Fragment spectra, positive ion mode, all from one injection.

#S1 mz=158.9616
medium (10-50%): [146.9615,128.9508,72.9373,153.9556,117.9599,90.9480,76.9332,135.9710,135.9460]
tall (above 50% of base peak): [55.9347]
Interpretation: Likely inorganic or metal-containing ion. (p = 0.80). Elutes at 5.5 min.

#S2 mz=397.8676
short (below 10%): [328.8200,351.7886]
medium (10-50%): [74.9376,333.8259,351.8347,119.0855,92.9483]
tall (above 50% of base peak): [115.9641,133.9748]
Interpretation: Likely inorganic or metal-containing ion. (p = 0.80). Elutes at 6.7 min.

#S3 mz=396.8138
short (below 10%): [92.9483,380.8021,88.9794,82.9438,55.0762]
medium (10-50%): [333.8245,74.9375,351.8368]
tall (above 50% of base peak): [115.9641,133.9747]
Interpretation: Likely inorganic or metal-containing ion. (p = 0.65). Elutes at 7.1 min.

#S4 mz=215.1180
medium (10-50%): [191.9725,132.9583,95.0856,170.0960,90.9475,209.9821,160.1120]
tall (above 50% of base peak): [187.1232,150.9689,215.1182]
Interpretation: Tentative composition C13H15N2O+. The call may need more than this one scan. Elutes at 5.6 min.

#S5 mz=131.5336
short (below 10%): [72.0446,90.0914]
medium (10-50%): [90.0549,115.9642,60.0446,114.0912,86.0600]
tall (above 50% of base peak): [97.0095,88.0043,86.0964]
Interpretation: No confident formula. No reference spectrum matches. Elutes at 9.0 min.

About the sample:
Instrument: Q Exactive
Run type: blank
Study: BAAT knockout mouse metabolome
Repository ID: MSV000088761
